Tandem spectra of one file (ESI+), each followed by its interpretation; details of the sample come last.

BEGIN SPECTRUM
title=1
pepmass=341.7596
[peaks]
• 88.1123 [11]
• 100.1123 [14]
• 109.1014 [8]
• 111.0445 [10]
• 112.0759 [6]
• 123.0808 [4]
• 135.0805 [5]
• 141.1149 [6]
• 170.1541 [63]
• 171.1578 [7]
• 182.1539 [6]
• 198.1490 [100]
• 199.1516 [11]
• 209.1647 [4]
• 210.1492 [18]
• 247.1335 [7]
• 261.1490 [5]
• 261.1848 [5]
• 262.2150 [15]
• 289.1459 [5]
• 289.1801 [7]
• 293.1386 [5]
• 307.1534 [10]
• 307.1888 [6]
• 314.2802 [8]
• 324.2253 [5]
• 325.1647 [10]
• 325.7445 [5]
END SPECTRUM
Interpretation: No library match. No formula scored well. Low-mass fragments fit 112.0759 C6H10NO+, 111.0445 C6H7O2+, 109.1014 C8H13+, 100.1123 C6H14N+, 88.1123 C5H14N+. Eluted at 7.4 min.

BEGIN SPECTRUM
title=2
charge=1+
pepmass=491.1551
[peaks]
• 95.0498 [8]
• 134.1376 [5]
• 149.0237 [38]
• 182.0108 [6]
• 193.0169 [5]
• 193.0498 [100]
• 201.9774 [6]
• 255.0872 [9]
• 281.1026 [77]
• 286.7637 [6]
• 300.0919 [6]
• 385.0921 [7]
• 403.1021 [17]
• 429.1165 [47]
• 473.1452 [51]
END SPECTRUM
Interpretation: [M+H]+ of C24H26O11; a weak lead is O=C(OCCO)c1ccc(C(=O)OCCOC(=O)c2ccc(C(=O)OCCOCCO)cc2)cc1 or something close to it. Eluted at 7.6 min.
Ranked candidates for C24H26O11 [M+H]+: 24% O=C(OCCO)c1ccc(C(=O)OCCOC(=O)c2ccc(C(=O)OCCOCCO)cc2)cc1; 76% none of these
Peak formulas, by exact mass: 95.0498 C6H7O+; 149.0237 C8H5O3+; 193.0498 C10H9O4+; 255.0872 C12H15O6+; 281.1026 C14H17O6+; 385.0921 C20H17O8+; 403.1021 C20H19O9+ (loss of C4H8O2); 473.1452 C24H25O10+ (loss of H2O)

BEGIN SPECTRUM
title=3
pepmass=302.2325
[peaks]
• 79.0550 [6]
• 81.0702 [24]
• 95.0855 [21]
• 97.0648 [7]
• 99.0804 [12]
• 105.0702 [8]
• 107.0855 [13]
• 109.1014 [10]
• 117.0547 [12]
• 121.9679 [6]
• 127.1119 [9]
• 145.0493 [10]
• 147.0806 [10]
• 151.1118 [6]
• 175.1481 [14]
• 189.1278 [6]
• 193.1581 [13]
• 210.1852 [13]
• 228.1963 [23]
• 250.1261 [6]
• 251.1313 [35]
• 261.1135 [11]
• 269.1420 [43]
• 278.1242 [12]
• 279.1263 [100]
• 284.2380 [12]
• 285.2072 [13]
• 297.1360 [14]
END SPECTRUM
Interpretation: Ion formula C16H32NO4+; adduct and structure open. This scan alone may not settle the call. Some main peaks are unassigned, so the spectrum may be mixed. Eluted at 7.9 min.

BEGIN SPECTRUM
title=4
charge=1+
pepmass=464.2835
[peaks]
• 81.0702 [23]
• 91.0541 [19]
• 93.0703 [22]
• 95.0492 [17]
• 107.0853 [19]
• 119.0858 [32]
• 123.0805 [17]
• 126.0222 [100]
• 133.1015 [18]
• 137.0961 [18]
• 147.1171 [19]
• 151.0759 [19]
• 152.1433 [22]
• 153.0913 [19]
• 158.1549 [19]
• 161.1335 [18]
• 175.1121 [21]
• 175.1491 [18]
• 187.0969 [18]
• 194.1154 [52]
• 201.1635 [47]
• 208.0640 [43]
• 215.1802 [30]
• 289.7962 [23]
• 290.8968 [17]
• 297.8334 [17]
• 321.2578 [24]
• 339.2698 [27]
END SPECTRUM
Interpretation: [M+H-2H2O]+ of C26H45NO6S; probably Taurochenodeoxycholic acid, CC(CCC(=O)NCCS(=O)(=O)O)C1CCC2C3C(O)CC4CC(O)CCC4(C)C3CCC12C or a near isomer. Eluted at 8.3 min.
Ranked candidates: 45% Taurochenodeoxycholic acid, CC(CCC(=O)NCCS(=O)(=O)O)C1CCC2C3C(O)CC4CC(O)CCC4(C)C3CCC12C as [M+H-2H2O]+; 6% Taurodeoxycholic acid, CC(CCC(=O)NCCS(=O)(=O)O)C1CCC2C3CCC4CC(O)CCC4(C)C3CC(O)C12C as [M+H-2H2O]+; 3% CC(CCC(=O)NCCS(=O)(=O)O)C1CCC2C3CCC4CC(=O)CCC4(C)C3CCC12C as [M+H-H2O]+ (in silico); 46% none of these
Peak formulas, by exact mass: 81.0702 C6H9+; 91.0541 C7H7+; 93.0703 C7H9+; 95.0492 C6H7O+; 107.0853 C8H11+; 119.0858 C9H11+; 123.0805 C8H11O+; 126.0222 C2H8NO3S+; 133.1015 C10H13+; 137.0961 C9H13O+; 147.1171 C11H15+; 151.0759 C9H11O2+; 152.1433 C10H18N+; 153.0913 C9H13O2+; 158.1549 C9H20NO+; 161.1335 C12H17+; 175.1121 C12H15O+; 175.1491 C13H19+; 187.0969 C9H15O4+; 201.1635 C15H21+; 208.0640 C7H14NO4S+; 215.1802 C16H23+; 321.2578 C24H33+

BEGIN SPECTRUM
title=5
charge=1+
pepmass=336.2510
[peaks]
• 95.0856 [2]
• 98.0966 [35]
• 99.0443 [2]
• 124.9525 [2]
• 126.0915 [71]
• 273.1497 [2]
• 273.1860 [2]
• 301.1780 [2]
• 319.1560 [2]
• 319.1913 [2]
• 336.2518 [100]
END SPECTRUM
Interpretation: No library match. No formula scored well. Low-mass fragments fit 126.0915 C7H12NO+, 98.0966 C6H12N+. Eluted at 8.3 min.

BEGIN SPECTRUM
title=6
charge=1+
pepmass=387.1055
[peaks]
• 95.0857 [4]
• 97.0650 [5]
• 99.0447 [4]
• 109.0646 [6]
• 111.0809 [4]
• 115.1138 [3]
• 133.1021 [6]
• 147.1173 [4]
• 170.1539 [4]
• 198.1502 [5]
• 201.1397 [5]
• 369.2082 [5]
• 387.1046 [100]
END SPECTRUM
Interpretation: Tentative composition C18H20NaO8+. Eluted at 8.4 min.
Peak formulas, by exact mass: 95.0857 C7H11+; 97.0650 C6H9O+; 99.0447 C5H7O2+; 109.0646 C7H9O+; 111.0809 C7H11O+; 133.1021 C10H13+; 147.1173 C11H15+; 387.1046 C18H20NaO8+ (precursor)

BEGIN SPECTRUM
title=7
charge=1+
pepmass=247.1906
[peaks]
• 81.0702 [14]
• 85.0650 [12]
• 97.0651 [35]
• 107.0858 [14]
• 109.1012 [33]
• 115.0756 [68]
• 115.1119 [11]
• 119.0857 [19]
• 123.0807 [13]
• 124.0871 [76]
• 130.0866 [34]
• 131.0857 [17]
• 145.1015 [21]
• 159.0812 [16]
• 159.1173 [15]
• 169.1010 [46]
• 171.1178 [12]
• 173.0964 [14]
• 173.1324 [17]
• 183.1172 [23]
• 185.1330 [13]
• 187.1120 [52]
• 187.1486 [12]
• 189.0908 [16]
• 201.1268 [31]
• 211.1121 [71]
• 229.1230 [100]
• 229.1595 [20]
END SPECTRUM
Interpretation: Ion formula C13H27O4+; adduct and structure open. This ion alone may not settle the call. Eluted at 8.8 min.

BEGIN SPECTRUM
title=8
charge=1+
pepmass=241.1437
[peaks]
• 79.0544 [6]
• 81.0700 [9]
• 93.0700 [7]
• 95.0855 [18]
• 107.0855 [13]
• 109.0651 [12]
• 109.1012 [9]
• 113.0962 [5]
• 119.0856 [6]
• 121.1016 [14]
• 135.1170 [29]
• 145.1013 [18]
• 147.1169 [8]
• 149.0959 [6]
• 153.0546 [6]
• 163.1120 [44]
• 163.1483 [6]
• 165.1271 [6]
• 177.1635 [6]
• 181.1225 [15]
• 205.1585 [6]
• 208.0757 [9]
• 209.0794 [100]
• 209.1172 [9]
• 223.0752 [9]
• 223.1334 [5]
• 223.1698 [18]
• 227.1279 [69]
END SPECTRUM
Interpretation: Ion C13H21O4+, likely [M+H]+ of C13H20O4; structure open. Eluted at 8.8 min.
Peak formulas, by exact mass: 79.0544 C6H7+; 81.0700 C6H9+; 93.0700 C7H9+; 95.0855 C7H11+; 107.0855 C8H11+; 109.0651 C7H9O+; 109.1012 C8H13+; 113.0962 C7H13O+; 119.0856 C9H11+; 121.1016 C9H13+; 135.1170 C10H15+; 145.1013 C11H13+ (loss of C2H8O4); 147.1169 C11H15+ (loss of C2H6O4); 149.0959 C10H13O+ (loss of C3H8O3); 153.0546 C8H9O3+ (loss of C5H12O); 163.1120 C11H15O+ (loss of C2H6O3); 163.1483 C12H19+ (loss of CH2O4); 165.1271 C11H17O+ (loss of C2H4O3); 181.1225 C11H17O2+ (loss of C2H4O2); 209.1172 C12H17O3+ (loss of CH4O); 223.1334 C13H19O3+ (loss of H2O); 227.1279 C12H19O4+ (loss of CH2)

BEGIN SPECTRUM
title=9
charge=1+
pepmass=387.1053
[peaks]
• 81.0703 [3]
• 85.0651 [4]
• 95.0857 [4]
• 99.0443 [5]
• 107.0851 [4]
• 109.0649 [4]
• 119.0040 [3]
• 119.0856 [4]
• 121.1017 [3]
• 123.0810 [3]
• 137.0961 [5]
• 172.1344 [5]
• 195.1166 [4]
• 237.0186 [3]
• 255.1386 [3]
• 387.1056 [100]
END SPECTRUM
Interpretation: Tentative composition C18H20NaO8+. Eluted at 9.2 min.
Peak formulas, by exact mass: 81.0703 C6H9+; 85.0651 C5H9O+; 95.0857 C7H11+; 99.0443 C5H7O2+; 107.0851 C8H11+; 109.0649 C7H9O+; 119.0856 C9H11+; 121.1017 C9H13+; 123.0810 C8H11O+; 137.0961 C9H13O+; 195.1166 C15H15+; 387.1056 C18H20NaO8+ (precursor)

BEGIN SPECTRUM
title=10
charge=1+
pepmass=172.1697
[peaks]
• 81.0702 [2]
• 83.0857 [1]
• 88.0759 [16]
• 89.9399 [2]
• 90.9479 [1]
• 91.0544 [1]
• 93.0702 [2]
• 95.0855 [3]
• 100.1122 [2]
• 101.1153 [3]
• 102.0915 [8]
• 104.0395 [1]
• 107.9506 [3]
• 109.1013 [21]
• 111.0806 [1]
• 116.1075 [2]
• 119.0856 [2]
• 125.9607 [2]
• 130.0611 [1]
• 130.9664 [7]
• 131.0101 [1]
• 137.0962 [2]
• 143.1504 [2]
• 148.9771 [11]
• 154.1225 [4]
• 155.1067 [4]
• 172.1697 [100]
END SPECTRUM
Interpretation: Ion C10H22NO+, likely [M+H]+ of C10H21NO; structure open. This scan alone may not settle the call. Eluted at 9.2 min.
Ranked candidates for C10H21NO [M+H]+: 11% Decanamide, CCCCCCCCCC(N)=O; 6% N,N-Dimethyloctanamide, CCCCCCCC(=O)N(C)C; 83% none of these
Peak formulas, by exact mass: 81.0702 C6H9+ (loss of C4H13NO); 83.0857 C6H11+ (loss of C4H11NO); 88.0759 C4H10NO+ (loss of C6H12); 93.0702 C7H9+ (loss of C3H13NO); 95.0855 C7H11+ (loss of C3H11NO); 100.1122 C6H14N+ (loss of C4H8O); 102.0915 C5H12NO+ (loss of C5H10); 109.1013 C8H13+ (loss of C2H9NO); 116.1075 C6H14NO+ (loss of C4H8); 172.1697 C10H22NO+ (precursor)

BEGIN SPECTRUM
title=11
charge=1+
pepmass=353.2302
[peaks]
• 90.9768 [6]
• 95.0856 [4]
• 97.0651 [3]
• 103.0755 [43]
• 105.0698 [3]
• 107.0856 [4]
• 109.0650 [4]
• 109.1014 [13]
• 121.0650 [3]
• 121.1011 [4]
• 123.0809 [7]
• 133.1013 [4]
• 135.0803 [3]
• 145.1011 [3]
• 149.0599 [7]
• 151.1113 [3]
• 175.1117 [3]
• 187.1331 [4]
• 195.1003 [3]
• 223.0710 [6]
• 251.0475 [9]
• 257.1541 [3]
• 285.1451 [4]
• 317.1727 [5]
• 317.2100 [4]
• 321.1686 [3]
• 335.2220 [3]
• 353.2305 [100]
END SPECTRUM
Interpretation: Ion C18H34NaO5+, likely [M+Na]+ of C18H34O5; structure open. This ion alone may not settle the call. Eluted at 9.2 min.
Peak formulas, by exact mass: 95.0856 C7H11+; 97.0651 C6H9O+; 103.0755 C5H11O2+; 105.0698 C8H9+; 107.0856 C8H11+; 109.0650 C7H9O+; 109.1014 C8H13+; 121.0650 C8H9O+; 121.1011 C9H13+; 123.0809 C8H11O+; 133.1013 C10H13+; 135.0803 C9H11O+; 145.1011 C11H13+; 149.0599 C9H9O2+; 151.1113 C10H15O+; 175.1117 C12H15O+; 187.1331 C10H19O3+; 195.1003 C9H16NaO3+; 353.2305 C18H34NaO5+ (precursor)

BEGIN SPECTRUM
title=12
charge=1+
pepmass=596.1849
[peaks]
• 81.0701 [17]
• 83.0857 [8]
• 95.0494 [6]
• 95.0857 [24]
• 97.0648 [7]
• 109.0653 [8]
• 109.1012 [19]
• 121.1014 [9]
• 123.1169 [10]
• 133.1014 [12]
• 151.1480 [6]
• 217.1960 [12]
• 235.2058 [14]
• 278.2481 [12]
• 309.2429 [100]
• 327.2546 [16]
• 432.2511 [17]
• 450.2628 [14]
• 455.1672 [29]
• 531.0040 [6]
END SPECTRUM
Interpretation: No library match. No formula scored well. Low-mass fragments fit 151.1480 C11H19+, 133.1014 C10H13+, 123.1169 C9H15+, 121.1014 C9H13+, 109.1012 C8H13+, 109.0653 C7H9O+, 97.0648 C6H9O+, 95.0857 C7H11+, 95.0494 C6H7O+, 83.0857 C6H11+, 81.0701 C6H9+. Eluted at 9.3 min.

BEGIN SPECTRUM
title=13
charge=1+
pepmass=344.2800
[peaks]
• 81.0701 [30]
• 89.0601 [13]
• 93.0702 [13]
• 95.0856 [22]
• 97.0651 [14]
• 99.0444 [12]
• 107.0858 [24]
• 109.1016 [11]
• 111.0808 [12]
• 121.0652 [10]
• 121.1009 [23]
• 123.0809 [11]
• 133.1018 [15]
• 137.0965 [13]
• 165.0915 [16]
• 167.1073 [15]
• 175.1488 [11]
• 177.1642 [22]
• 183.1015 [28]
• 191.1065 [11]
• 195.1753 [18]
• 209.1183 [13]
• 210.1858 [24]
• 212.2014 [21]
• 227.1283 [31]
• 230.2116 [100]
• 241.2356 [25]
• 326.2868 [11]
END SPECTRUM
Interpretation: Ion formula C19H38NO4+; adduct and structure open. This scan alone may not settle the call. Eluted at 9.3 min.
Peak formulas, by exact mass: 81.0701 C6H9+; 93.0702 C7H9+; 95.0856 C7H11+; 97.0651 C6H9O+; 99.0444 C5H7O2+; 107.0858 C8H11+; 109.1016 C8H13+; 111.0808 C7H11O+; 121.0652 C8H9O+; 121.1009 C9H13+; 123.0809 C8H11O+; 133.1018 C10H13+; 137.0965 C9H13O+; 165.0915 C10H13O2+; 167.1073 C10H15O2+; 175.1488 C13H19+; 177.1642 C13H21+; 183.1015 C10H15O3+; 195.1753 C13H23O+; 210.1858 C13H24NO+; 212.2014 C13H26NO+; 230.2116 C13H28NO2+

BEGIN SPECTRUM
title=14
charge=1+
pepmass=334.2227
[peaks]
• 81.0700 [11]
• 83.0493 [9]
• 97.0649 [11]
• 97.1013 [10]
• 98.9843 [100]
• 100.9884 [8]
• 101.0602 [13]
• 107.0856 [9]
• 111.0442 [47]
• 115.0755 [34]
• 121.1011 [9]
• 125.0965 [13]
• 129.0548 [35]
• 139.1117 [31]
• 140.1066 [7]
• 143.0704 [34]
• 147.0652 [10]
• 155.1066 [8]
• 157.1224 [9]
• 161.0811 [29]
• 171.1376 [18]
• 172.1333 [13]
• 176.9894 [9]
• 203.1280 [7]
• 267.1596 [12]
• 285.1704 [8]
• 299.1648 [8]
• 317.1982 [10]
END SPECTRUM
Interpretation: Ion C16H32NO6+, likely [M+NH4]+ of C16H28O6; structure open. Eluted at 9.4 min.
Peak formulas, by exact mass: 81.0700 C6H9+; 83.0493 C5H7O+; 97.0649 C6H9O+; 97.1013 C7H13+; 101.0602 C5H9O2+; 107.0856 C8H11+; 111.0442 C6H7O2+; 115.0755 C6H11O2+; 121.1011 C9H13+; 125.0965 C8H13O+; 129.0548 C6H9O3+; 139.1117 C9H15O+; 143.0704 C7H11O3+; 147.0652 C6H11O4+; 155.1066 C9H15O2+; 157.1224 C9H17O2+; 161.0811 C7H13O4+; 171.1376 C10H19O2+; 172.1333 C9H18NO2+; 203.1280 C10H19O4+; 267.1596 C15H23O4+ (loss of CH9NO2); 285.1704 C15H25O5+ (loss of CH7NO)

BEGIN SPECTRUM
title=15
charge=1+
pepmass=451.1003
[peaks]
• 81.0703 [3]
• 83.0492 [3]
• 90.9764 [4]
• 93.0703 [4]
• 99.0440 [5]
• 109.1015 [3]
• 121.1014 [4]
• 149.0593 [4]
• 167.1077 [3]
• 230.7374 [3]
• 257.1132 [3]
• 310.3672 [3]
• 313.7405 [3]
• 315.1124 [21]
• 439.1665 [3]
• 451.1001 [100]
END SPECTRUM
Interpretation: Tentative composition C22H20NaO9+. This ion alone may not settle the call. Eluted at 9.5 min.

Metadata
Source given for the study: environmental samples
Mass spectrometer: Q Exactive
Study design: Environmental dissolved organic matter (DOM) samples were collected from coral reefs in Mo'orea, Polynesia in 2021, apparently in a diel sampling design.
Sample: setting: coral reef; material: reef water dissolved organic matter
Title: Moorea2021 Diel PearlJam Recharge
Tags: Coral reefs, DOM
